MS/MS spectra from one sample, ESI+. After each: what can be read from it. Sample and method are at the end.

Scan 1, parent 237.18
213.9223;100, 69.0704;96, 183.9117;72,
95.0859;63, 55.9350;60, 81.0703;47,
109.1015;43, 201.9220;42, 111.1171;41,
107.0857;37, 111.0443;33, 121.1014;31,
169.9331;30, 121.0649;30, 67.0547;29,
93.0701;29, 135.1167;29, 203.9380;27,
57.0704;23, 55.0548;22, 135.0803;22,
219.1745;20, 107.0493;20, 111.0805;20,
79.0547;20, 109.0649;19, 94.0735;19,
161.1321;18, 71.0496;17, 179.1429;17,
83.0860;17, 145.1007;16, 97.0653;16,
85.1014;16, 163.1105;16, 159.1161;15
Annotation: Small ions: 85.1014 C6H13+, 57.0704 C4H9+. Eluted at 4.6 min.

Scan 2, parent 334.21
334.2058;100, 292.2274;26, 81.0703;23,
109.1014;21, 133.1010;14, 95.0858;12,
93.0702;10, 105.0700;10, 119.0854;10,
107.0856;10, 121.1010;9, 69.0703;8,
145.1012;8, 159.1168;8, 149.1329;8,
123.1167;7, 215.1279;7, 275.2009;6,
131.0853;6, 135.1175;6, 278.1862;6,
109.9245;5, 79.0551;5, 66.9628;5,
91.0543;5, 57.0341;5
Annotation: Small ions: 149.1329 C11H17+, 131.0853 C10H11+, 119.0854 C9H11+, 109.1014 C8H13+, 107.0856 C8H11+, 105.0700 C8H9+, 95.0858 C7H11+, 93.0702 C7H9+, 91.0543 C7H7+, 81.0703 C6H9+, 69.0703 C5H9+, 57.0341 C3H5O+. Commonly read as 91.0543 (benzyl or tropylium), though other structures fit. Eluted at 4.7 min.

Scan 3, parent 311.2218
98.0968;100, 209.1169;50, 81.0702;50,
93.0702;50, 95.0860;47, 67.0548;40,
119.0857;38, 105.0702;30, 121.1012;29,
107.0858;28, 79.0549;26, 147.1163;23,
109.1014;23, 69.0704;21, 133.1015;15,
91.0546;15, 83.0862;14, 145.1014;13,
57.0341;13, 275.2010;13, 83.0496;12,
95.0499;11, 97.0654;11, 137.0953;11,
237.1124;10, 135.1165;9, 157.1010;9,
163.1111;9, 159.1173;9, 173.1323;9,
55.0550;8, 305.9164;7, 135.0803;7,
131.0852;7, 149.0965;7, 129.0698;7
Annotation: Small ions: 149.0965 C10H13O+, 135.0803 C9H11O+, 119.0857 C9H11+, 109.1014 C8H13+, 107.0858 C8H11+, 105.0702 C8H9+, 98.0968 C6H12N+, 97.0654 C6H9O+, 95.0860 C7H11+, 93.0702 C7H9+, 91.0546 C7H7+, 83.0862 C6H11+, 83.0496 C5H7O+, 81.0702 C6H9+, 79.0549 C6H7+, 69.0704 C5H9+, 67.0548 C5H7+, 57.0341 C3H5O+. Eluted at 4.7 min.

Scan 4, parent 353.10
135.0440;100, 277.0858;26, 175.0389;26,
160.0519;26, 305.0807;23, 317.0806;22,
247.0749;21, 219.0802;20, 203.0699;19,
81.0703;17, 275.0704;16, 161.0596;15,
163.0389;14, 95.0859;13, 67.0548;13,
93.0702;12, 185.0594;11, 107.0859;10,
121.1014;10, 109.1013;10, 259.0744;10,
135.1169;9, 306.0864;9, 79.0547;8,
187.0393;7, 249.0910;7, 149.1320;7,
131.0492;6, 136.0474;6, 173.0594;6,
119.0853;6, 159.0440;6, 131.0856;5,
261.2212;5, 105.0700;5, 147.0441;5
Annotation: Likely calcium adduct ion: CaC12H22N2O6Na+. Eluted at 4.7 min.

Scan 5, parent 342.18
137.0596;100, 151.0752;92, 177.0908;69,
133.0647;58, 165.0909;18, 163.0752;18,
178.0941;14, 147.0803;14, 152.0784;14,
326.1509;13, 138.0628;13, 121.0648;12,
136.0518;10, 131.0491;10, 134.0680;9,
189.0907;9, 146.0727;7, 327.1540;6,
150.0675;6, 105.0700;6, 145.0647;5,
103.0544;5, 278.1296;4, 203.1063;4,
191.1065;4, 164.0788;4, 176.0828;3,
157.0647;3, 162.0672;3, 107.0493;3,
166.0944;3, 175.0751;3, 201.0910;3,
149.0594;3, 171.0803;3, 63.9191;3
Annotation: Small ions: 121.0648 C8H9O+, 105.0700 C8H9+. Eluted at 4.7 min.

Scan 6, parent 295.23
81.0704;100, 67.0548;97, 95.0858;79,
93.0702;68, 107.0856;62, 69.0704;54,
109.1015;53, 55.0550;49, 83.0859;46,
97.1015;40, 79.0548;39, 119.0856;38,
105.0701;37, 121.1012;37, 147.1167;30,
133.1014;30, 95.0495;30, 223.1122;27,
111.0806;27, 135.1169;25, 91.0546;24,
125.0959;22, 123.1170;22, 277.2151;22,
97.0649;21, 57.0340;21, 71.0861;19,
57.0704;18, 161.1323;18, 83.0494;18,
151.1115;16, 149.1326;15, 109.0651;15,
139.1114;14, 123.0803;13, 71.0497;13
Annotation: Small ions: 95.0858 C7H11+, 95.0495 C6H7O+, 93.0702 C7H9+, 91.0546 C7H7+, 83.0859 C6H11+, 83.0494 C5H7O+, 81.0704 C6H9+, 79.0548 C6H7+, 71.0861 C5H11+, 71.0497 C4H7O+, 69.0704 C5H9+, 67.0548 C5H7+, 57.0704 C4H9+, 57.0340 C3H5O+. Commonly read as 91.0546 (benzyl or tropylium), though other structures fit. Eluted at 4.8 min.

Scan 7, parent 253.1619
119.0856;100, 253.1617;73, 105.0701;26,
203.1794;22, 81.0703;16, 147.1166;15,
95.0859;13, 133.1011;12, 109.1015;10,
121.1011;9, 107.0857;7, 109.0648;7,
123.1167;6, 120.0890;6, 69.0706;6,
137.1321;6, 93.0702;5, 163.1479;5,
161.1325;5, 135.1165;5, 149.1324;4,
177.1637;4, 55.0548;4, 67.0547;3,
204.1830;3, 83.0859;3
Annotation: Small ions: 163.1479 C12H19+, 137.1321 C10H17+, 119.0856 C9H11+, 109.1015 C8H13+, 109.0648 C7H9O+, 107.0857 C8H11+, 105.0701 C8H9+, 95.0859 C7H11+, 93.0702 C7H9+, 81.0703 C6H9+. Eluted at 4.8 min.

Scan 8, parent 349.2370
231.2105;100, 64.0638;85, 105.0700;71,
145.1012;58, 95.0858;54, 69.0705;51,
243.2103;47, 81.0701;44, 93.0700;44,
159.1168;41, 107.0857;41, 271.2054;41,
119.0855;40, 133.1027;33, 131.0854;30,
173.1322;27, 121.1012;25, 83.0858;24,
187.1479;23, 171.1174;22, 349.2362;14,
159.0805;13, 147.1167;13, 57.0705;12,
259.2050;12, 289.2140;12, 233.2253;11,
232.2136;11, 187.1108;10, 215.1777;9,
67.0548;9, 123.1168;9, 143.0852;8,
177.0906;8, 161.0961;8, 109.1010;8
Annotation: Small ions: 173.1322 C13H17+, 171.1174 C13H15+, 159.1168 C12H15+, 143.0852 C11H11+, 131.0854 C10H11+, 119.0855 C9H11+, 109.1010 C8H13+, 107.0857 C8H11+, 105.0700 C8H9+, 95.0858 C7H11+, 93.0700 C7H9+, 83.0858 C6H11+, 81.0701 C6H9+, 69.0705 C5H9+, 67.0548 C5H7+, 57.0705 C4H9+. Eluted at 4.8 min.

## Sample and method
Organism or sample type: Euphorbiaceae
Mass spectrometer: Q-Exactive Plus
Preparation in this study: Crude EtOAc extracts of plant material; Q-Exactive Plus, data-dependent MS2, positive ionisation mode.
Material: plant crude extract
Extract: ethyl acetate
Method: Q-Exactive Plus, ddMS2, positive mode
Setting: New Caledonia
Title: New Caledonian Euphorbiaceae part1
